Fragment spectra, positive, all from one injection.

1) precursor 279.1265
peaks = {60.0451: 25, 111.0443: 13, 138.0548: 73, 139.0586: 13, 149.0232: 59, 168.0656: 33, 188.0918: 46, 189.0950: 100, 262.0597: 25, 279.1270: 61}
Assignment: By mass alone: 60.0451 C2H6NO+. RT 204 s.

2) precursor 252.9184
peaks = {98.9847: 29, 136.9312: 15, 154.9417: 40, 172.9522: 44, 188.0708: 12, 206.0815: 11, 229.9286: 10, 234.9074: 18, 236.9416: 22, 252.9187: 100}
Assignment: Unknown. RT 212 s.

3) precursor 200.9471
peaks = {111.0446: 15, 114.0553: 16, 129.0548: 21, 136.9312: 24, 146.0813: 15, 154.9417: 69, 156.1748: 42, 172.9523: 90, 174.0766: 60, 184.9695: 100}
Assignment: Not annotated. RT 211 s.

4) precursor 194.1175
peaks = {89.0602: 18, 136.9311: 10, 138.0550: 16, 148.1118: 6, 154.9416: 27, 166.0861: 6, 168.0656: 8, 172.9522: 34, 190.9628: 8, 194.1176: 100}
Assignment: Ion C11H16NO2+, likely [M+H]+ of C11H15NO2; structure open. RT 216 s.

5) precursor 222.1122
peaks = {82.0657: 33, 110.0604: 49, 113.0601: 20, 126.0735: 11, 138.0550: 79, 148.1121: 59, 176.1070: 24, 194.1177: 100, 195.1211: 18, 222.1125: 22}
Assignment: Ion C12H16NO3+, likely [M+H]+ of C12H15NO3; structure open. RT 206 s.
Annotated peaks: 222.1125 = C12H16NO3+ precursor; 194.1177 = C11H16NO2+; 176.1070 = C11H14NO+; 148.1121 = C10H14N+; 138.0550 = C7H8NO2+; 113.0601 = C6H9O2+; 110.0604 = C6H8NO+; 82.0657 = C5H8N+

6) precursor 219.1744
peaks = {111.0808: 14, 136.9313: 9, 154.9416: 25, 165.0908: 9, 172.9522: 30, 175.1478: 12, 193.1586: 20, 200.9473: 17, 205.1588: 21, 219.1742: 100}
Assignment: Composition C15H23O+; not identified further. RT 225 s.

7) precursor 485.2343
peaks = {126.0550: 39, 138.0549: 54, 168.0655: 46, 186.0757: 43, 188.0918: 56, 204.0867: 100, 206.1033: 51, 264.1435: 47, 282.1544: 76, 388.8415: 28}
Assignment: By mass alone: 168.0655 C8H10NO3+, 138.0549 C7H8NO2+, 126.0550 C6H8NO2+. Tentative formulas, best first: C23H37N2O7S+ 0.13. RT 213 s.

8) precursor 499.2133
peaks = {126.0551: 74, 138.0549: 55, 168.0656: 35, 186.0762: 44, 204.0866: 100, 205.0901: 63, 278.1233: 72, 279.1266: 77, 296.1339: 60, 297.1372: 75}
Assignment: By mass alone: 168.0656 C8H10NO3+, 138.0549 C7H8NO2+, 126.0551 C6H8NO2+. RT 217 s.

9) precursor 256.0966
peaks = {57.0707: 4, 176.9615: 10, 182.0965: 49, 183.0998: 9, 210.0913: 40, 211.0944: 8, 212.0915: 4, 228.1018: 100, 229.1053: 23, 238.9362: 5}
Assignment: Tentative composition C15H14NO3+. RT 220 s.
Annotated peaks: 228.1018 = C14H14NO2+; 210.0913 = C14H12NO+; 182.0965 = C13H12N+

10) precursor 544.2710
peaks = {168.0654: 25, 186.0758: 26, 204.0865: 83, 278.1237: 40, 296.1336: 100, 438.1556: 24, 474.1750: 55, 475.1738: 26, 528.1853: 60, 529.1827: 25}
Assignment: By mass alone: 168.0654 C8H10NO3+. RT 205 s.

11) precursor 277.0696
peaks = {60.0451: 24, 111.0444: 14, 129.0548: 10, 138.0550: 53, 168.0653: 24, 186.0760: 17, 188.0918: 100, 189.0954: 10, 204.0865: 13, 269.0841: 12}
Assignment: By mass alone: 138.0550 C7H8NO2+, 129.0548 C6H9O3+, 111.0444 C6H7O2+, 60.0451 C2H6NO+. RT 204 s.

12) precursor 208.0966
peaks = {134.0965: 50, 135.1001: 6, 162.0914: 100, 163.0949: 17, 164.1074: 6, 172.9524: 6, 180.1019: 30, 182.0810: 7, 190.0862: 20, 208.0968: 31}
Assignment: Ion C11H14NO3+, likely [M+H]+ of C11H13NO3; structure open. RT 206 s.
Annotated peaks: 208.0968 = C11H14NO3+ precursor; 190.0862 = C11H12NO2+; 182.0810 = C9H12NO3+; 180.1019 = C10H14NO2+; 164.1074 = C10H14NO+; 162.0914 = C10H12NO+; 134.0965 = C9H12N+

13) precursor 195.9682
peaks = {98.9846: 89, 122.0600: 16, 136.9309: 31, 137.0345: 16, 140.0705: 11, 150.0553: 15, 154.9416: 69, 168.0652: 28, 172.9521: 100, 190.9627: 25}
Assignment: No annotation. RT 218 s.

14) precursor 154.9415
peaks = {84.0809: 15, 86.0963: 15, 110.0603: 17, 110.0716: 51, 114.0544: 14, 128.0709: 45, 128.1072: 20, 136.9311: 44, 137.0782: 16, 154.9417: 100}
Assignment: No confident match or formula. RT 206 s.

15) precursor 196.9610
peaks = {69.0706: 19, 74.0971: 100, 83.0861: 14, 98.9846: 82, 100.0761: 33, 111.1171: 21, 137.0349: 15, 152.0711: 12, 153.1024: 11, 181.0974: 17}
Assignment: Possibly a dimer of the ion at 98.9846. RT 221 s.

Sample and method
Organism or sample type: Clostridium difficile
Mass spectrometer: UHPLC dionex 3000- qExactive Focus
Genotype: csfV ΔpgdA ΔpgdB triple mutant
Time: 6 h exponential growth
Strain: 630Δerm
Material: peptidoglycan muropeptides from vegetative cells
Medium: sporulation medium
Dataset: 2020 LCMS CdifficilePGs deacetylation
Tags: N-deacetylase, Lysozyme, peptidoglycan
